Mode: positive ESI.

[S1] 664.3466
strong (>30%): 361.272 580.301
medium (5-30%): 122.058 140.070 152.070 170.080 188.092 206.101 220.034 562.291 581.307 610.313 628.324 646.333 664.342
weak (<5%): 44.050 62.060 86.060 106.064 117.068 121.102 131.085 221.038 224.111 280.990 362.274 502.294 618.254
Ion C31H55NO12P+, likely [M+H]+ of C31H54NO12P; structure open. Confidence 0.78.
Fragment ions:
62.060 = C2H8NO+
106.064 = C7H8N+
140.070 = C7H10NO2+
152.070 = C8H10NO2+
170.080 = C8H12NO3+
188.092 = C8H14NO4+
206.101 = C8H16NO5+
224.111 = C8H18NO6+
361.272 = C23H37O3+
562.291 = C30H45NO7P+ loss of CH10O5
580.301 = C30H47NO8P+ loss of CH8O4
581.307 = C27H50O11P+ loss of C4H5NO
610.313 = C31H49NO9P+ loss of 3 H2O
628.324 = C31H51NO10P+ loss of 2 H2O
646.333 = C31H53NO11P+ loss of H2O
664.342 = precursor
Ranked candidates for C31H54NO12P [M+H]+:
CCCCCC=CCC=CCC=CCC=CCCCC(=O)OC(CO)COP(=O)(O)OCCNCC1(O)OCC(O)C(O)C1O (in silico): 13%
CCCCCC=CCC=CCC=CCC=CCCCC(=O)OCC(O)COP(=O)(O)OCCNCC1(O)OCC(O)C(O)C1O (in silico): 6%
none of these: 81%

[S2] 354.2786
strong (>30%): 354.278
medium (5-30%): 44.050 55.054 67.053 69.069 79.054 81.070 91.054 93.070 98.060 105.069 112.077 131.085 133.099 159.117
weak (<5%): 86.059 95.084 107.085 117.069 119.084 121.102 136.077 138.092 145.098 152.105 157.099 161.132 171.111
Tentative composition C24H36NO+. Confidence 0.59.
Fragment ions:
44.050 = C2H6N+
55.054 = C4H7+
67.053 = C5H7+
69.069 = C5H9+
79.054 = C6H7+
81.070 = C6H9+
86.059 = C4H8NO+
91.054 = C7H7+
93.070 = C7H9+
95.084 = C7H11+
98.060 = C5H8NO+
105.069 = C8H9+
107.085 = C8H11+
117.069 = C9H9+
121.102 = C9H13+
131.085 = C10H11+
138.092 = C8H12NO+
159.117 = C12H15+ loss of C12H21NO
161.132 = C12H17+ loss of C12H19NO
354.278 = precursor

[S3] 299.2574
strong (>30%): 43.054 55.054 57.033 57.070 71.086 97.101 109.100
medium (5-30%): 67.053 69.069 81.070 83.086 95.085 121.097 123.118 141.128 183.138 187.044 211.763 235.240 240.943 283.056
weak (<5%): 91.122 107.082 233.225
Likely the lipid MG 15:0 (C18H36O4, [M+H-H2O]+). Confidence 0.77.
Fragment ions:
43.054 = C3H7+
55.054 = C4H7+
57.033 = C3H5O+
57.070 = C4H9+
67.053 = C5H7+
69.069 = C5H9+
71.086 = C5H11+
81.070 = C6H9+
83.086 = C6H11+
95.085 = C7H11+
97.101 = C7H13+
109.100 = C8H13+ loss of C10H22O3
141.128 = C9H17O+ loss of C9H18O2
183.138 = C11H19O2+ loss of C7H16O
235.240 = C17H31+ loss of CH2O2 + H2O

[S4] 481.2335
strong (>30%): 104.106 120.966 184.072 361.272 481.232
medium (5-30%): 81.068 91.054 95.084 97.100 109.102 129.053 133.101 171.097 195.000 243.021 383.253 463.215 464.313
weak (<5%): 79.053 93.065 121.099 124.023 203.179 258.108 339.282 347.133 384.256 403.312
Small ions: 133.101 C10H13+, 109.102 C8H13+, 104.106 C5H14NO+, 97.100 C7H13+. Often a marker: 104.106 (choline); isomers are possible. Formula: undetermined. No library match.

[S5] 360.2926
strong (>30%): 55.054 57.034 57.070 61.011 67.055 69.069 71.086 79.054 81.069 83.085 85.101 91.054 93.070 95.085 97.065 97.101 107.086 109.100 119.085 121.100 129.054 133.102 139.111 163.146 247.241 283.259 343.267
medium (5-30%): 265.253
Tentative composition C20H42NO2S+. Confidence 0.56.
Fragment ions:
55.054 = C4H7+
57.034 = C3H5O+
57.070 = C4H9+
61.011 = C2H5S+
67.055 = C5H7+
69.069 = C5H9+
71.086 = C5H11+
79.054 = C6H7+
81.069 = C6H9+
83.085 = C6H11+
85.101 = C6H13+
91.054 = C7H7+
93.070 = C7H9+
95.085 = C7H11+
97.065 = C6H9O+
97.101 = C7H13+
107.086 = C8H11+
109.100 = C8H13+
119.085 = C9H11+
121.100 = C9H13+
133.102 = C10H13+
139.111 = C9H15O+
247.241 = C18H31+ loss of C2H11NO2S
265.253 = C18H33O+ loss of C2H9NOS
343.267 = C20H39O2S+ loss of NH3

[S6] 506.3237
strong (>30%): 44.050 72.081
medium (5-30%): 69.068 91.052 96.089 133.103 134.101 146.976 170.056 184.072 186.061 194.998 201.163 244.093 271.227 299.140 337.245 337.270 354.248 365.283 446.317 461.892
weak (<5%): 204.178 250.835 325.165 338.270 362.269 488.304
Tentative composition C25H49NO7P+. Confidence 0.57.
Fragment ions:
44.050 = C2H6N+
69.068 = C5H9+
72.081 = C4H10N+
184.072 = C5H15NO4P+
201.163 = C15H21+
244.093 = C7H19NO6P+
271.227 = C16H31O3+
338.270 = C20H36NO3+ loss of C5H13O4P
362.269 = C22H36NO3+ loss of C3H13O4P
Ranked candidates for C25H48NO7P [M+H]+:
CCCCCC=CCC=CCCCCCCCC(=O)OC(CO)COP(=O)(O)OCCN(C)C: 29%
none of these: 71%

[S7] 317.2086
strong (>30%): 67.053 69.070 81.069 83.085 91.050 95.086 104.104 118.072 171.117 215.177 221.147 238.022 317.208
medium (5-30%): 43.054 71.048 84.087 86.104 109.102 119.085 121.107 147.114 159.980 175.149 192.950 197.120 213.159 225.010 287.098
Small ions: 119.085 C9H11+, 95.086 C7H11+, 83.085 C6H11+, 69.070 C5H9+, 43.054 C3H7+. Formula: undetermined. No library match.

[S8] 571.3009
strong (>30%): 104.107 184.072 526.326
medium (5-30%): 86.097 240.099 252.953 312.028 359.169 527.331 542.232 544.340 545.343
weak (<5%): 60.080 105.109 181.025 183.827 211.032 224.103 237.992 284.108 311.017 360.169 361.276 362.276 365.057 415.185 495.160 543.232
Small ions: 104.107 C5H14NO+, 86.097 C5H12N+. Often a marker: 104.107 (choline); isomers are possible. Formula: undetermined. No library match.

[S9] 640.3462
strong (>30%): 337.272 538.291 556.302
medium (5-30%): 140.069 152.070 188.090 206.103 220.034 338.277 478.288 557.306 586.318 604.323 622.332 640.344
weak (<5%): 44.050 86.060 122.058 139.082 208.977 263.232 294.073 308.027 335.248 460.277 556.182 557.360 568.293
[M+H]+ of C29H54NO12P; a weak lead is CCCCCC=CCC=CCCCCCCCC(=O)OCC(O)COP(=O)(O)OCCNCC1(O)OCC(O)C(O)C1O or something close to it. This scan alone may not settle the call. Confidence 0.51.
Fragment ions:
140.069 = C7H10NO2+
152.070 = C8H10NO2+
188.090 = C8H14NO4+
206.103 = C8H16NO5+
337.272 = C21H37O3+
538.291 = C28H45NO7P+ loss of CH10O5
556.302 = C28H47NO8P+ loss of CH8O4
604.323 = C29H51NO10P+ loss of 2 H2O
622.332 = C29H53NO11P+ loss of H2O
640.344 = precursor
Ranked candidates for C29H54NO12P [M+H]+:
CCCCCC=CCC=CCCCCCCCC(=O)OCC(O)COP(=O)(O)OCCNCC1(O)OCC(O)C(O)C1O: 40%
CCCCCC=CCC=CCCCCCCCC(=O)OC(CO)COP(=O)(O)OCCNCC1(O)OCC(O)C(O)C1O: 25%
Hexosyl LPE 18:2, CCCCCC=CCC=CCCCCCCCC(=O)OC(CO)COP(=O)(O)OCCNC1OC(CO)C(O)C(O)C1O: 5%
none of these: 30%

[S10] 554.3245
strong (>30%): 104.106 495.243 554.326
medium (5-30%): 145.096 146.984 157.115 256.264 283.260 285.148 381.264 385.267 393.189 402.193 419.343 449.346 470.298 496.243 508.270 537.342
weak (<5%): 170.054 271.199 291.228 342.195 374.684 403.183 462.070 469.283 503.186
Ion C27H50NNaO7P+, likely [M+Na]+ of C27H50NO7P; structure open. Class: Glycerophospholipids. This scan alone may not settle the call. Confidence 0.91.
Fragment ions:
104.106 = C5H14NO+
146.984 = C4H4O4P+
256.264 = C16H34NO+
495.243 = C24H41NaO7P+ loss of C3H9N
496.243 = C23H40NNaO7P+ loss of C4H10
554.326 = precursor

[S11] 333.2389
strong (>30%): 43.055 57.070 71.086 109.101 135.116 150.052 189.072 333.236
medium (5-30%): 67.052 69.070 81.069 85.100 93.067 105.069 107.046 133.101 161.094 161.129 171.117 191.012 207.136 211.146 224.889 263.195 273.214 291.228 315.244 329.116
Neutral losses: C2H2O to 291.228. Small ions: 171.117 C13H15+, 135.116 C10H15+, 133.101 C10H13+, 109.101 C8H13+, 105.069 C8H9+, 81.069 C6H9+, 71.086 C5H11+, 69.070 C5H9+, 57.070 C4H9+, 43.055 C3H7+. Formula candidates: C19H34NaO3+, score 0.09. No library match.

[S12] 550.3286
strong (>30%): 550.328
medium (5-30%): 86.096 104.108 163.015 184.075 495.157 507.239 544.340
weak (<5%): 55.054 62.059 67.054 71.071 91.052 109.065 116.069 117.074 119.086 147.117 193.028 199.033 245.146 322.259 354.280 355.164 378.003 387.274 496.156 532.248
Small ions: 147.117 C11H15+, 119.086 C9H11+, 109.065 C7H9O+, 104.108 C5H14NO+, 86.096 C5H12N+, 67.054 C5H7+, 62.059 C2H8NO+, 55.054 C4H7+. Often a marker: 104.108 (choline); isomers are possible. Formula: undetermined. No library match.

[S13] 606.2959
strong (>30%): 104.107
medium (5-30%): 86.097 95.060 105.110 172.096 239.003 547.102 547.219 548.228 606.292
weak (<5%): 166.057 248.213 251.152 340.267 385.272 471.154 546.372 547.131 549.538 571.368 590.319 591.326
Neutral losses: C3H9N to 547.219. Small ions: 104.107 C5H14NO+, 95.060 C5H7N2+, 86.097 C5H12N+. Often a marker: 104.107 (choline); isomers are possible. Formula: undetermined. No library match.

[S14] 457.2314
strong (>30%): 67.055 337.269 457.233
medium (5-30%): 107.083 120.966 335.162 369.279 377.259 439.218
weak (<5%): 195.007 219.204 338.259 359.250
Tentatively the lipid LPA 18:2 (C21H39O7P, [M+Na]+). Confidence 0.60.
Fragment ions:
67.055 = C5H7+
337.269 = C19H38NaO3+ loss of C2HO4P
439.218 = C21H37NaO6P+ loss of H2O
457.233 = precursor

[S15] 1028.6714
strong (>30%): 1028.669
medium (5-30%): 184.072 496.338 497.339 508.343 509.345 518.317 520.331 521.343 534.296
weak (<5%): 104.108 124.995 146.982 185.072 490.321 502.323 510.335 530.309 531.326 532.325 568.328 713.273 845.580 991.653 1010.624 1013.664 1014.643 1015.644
Small ions: 104.108 C5H14NO+. Often a marker: 104.108 (choline); isomers are possible. Formula: undetermined. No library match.

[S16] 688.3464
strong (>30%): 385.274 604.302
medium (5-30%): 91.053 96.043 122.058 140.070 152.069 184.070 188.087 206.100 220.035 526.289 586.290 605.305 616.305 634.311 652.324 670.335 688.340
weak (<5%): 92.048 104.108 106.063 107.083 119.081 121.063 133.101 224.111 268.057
[M+H]+ of C33H54NO12P; a weak lead is CCC=CCC=CCC=CCC=CCC=CCC=CCCC(=O)OC(CO)COP(=O)(O)OCCNCC1(O)OCC(O)C(O)C1O or something close to it. Confidence 0.51.
Fragment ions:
91.053 = C7H7+
133.101 = C10H13+
140.070 = C7H10NO2+
152.069 = C8H10NO2+
220.035 = C7H11NO5P+
385.274 = C25H37O3+
586.290 = C32H45NO7P+ loss of CH10O5
604.302 = C32H47NO8P+ loss of CH8O4
616.305 = C33H47NO8P+ loss of H8O4
634.311 = C33H49NO9P+ loss of 3 H2O
652.324 = C33H51NO10P+ loss of 2 H2O
670.335 = C33H53NO11P+ loss of H2O
688.340 = precursor
Ranked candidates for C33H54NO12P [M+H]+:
CCC=CCC=CCC=CCC=CCC=CCC=CCCC(=O)OC(CO)COP(=O)(O)OCCNCC1(O)OCC(O)C(O)C1O: 37%
CCC=CCC=CCC=CCC=CCC=CCC=CCCC(=O)OCC(O)COP(=O)(O)OCCNCC1(O)OCC(O)C(O)C1O: 33%
none of these: 30%

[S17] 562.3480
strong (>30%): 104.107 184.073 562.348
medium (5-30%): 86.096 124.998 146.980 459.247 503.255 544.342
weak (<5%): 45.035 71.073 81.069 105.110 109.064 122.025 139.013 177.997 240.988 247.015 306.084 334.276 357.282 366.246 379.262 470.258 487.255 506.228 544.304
Likely the lipid PC 20:2 (C28H52NO8P, [M+H]+). Confidence 0.78.
Fragment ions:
45.035 = C2H5O+
86.096 = C5H12N+
104.107 = C5H14NO+
124.998 = C2H6O4P+
184.073 = C5H15NO4P+
459.247 = C23H40O7P+ loss of C5H13NO
544.342 = C28H51NO7P+ loss of H2O
562.348 = precursor

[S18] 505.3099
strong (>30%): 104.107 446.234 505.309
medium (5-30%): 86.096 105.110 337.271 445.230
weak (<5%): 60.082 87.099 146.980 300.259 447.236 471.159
Neutral losses: C3H9N to 446.234. Small ions: 104.107 C5H14NO+, 86.096 C5H12N+. Often a marker: 104.107 (choline); isomers are possible. Formula candidates: C24H45N2O9+, score 0.09. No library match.

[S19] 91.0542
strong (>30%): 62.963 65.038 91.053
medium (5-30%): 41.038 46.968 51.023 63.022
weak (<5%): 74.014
Tentative composition C7H7+. The call may need more than this one scan. Confidence 0.80.
Fragment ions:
41.038 = C3H5+ loss of C4H2
51.023 = C4H3+ loss of C3H4
63.022 = C5H3+ loss of C2H4
65.038 = C5H5+ loss of C2H2
91.053 = precursor

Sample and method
Organism: Homo sapiens
Mass spectrometer: 6545 Q-TOF LC/MS
Study: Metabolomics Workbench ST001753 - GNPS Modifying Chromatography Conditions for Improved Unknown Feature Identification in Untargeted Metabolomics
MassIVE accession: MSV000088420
